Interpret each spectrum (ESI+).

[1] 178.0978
    50.9065:0.038
    53.9468:0.046
    58.0657:0.053 <C3H8N+>
    79.0546:0.043 <C6H7+>
    79.9729:0.047
    88.0216:0.433
    95.8632:0.048
    97.0118:0.046
    109.0763:0.053 <C6H9N2+>
    113.9638:0.103
    119.0496:0.094 <C8H7O+>
    119.0609:0.060 <C7H7N2+>
    136.0873:0.225 <C7H10N3+>
    137.0714:0.215 <C7H9N2O+>
    137.0830:0.077 <C8H11NO+•>
    137.1076:0.095
    138.0553:0.062
    138.0665:0.097 <C6H8N3O+>
    160.0868:0.069 <C9H10N3+>
    161.0712:0.097 <C9H9N2O+>
    162.0667:0.058 <C8H8N3O+>
    178.0979:1.000 <C9H12N3O+ (precursor)>
Which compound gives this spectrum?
Ion formula probably C9H12N3O+. It comes off at 382 s.

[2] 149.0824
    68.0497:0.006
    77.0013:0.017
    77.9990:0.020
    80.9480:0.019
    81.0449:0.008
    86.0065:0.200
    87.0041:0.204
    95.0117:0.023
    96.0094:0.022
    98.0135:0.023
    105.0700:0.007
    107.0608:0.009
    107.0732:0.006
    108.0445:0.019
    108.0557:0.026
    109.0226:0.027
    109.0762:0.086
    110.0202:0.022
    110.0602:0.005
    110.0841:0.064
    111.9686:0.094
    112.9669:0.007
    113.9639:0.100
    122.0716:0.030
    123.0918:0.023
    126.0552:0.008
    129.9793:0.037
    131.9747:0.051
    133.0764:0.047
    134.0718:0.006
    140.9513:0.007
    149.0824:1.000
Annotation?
Ion formula probably C7H9N4+. It comes off at 466 s.

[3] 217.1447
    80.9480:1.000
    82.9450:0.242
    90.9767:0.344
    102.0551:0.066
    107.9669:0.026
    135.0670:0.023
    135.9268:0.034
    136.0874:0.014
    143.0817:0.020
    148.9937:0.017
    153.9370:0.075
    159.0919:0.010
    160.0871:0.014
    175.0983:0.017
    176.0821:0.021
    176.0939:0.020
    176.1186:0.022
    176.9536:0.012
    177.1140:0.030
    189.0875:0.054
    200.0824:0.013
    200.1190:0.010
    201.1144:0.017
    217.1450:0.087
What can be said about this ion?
Ion formula probably C12H17N4+. Another ion of the same compound would help confirm this. Some main peaks are unassigned, so the spectrum may be mixed. It comes off at 464 s.

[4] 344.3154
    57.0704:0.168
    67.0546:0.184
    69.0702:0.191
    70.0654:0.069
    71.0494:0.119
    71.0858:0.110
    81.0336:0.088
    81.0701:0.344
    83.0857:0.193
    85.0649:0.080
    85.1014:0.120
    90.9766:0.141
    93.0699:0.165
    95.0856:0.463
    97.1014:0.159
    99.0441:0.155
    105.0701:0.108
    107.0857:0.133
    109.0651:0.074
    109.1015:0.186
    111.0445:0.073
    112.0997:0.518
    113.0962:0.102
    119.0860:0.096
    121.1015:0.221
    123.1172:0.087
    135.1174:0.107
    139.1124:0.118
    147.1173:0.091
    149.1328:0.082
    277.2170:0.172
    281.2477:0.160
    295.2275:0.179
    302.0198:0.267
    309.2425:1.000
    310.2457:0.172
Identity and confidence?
By mass alone: 139.1124 C9H15O+, 135.1174 C10H15+, 123.1172 C9H15+, 121.1015 C9H13+, 119.0860 C9H11+, 113.0962 C7H13O+, 111.0445 C6H7O2+, 109.1015 C8H13+, 109.0651 C7H9O+, 107.0857 C8H11+, 105.0701 C8H9+, 99.0441 C5H7O2+, 97.1014 C7H13+, 95.0856 C7H11+, 93.0699 C7H9+, 85.1014 C6H13+, 85.0649 C5H9O+, 83.0857 C6H11+, 81.0701 C6H9+, 81.0336 C5H5O+, 71.0858 C5H11+, 71.0494 C4H7O+, 70.0654 C4H8N+, 69.0702 C5H9+, 67.0546 C5H7+, 57.0704 C4H9+. Formula: undetermined. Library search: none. It comes off at 305 s.

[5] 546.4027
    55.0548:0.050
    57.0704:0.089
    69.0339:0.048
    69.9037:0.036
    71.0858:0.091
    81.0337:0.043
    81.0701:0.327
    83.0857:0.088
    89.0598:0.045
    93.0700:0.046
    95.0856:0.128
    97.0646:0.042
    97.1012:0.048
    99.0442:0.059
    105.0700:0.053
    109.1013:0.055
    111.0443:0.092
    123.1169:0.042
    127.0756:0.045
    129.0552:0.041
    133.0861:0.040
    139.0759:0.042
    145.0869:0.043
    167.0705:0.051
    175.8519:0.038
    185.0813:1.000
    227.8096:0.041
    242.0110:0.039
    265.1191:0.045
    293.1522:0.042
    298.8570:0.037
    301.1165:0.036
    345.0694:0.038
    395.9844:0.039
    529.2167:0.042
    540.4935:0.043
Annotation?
By mass alone: 111.0443 C6H7O2+, 109.1013 C8H13+, 105.0700 C8H9+, 99.0442 C5H7O2+, 95.0856 C7H11+, 83.0857 C6H11+, 81.0701 C6H9+, 71.0858 C5H11+, 57.0704 C4H9+. Formula: undetermined. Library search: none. It comes off at 347 s.

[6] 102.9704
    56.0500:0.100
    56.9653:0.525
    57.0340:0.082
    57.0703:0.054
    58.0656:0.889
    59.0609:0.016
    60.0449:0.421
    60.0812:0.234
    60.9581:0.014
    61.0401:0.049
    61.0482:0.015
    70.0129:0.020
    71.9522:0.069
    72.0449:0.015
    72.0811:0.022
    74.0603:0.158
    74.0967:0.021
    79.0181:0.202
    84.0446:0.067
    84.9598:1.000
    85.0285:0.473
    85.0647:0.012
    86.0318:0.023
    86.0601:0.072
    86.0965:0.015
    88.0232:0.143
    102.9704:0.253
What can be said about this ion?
Neutral losses: H2O to 84.9598, CH2O2 to 56.9653. Formula: undetermined. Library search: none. It comes off at 499 s.

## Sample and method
Source: Mus musculus
Acquired on: Q Exactive
This injection: material: blood plasma; time: 10 weeks
Project: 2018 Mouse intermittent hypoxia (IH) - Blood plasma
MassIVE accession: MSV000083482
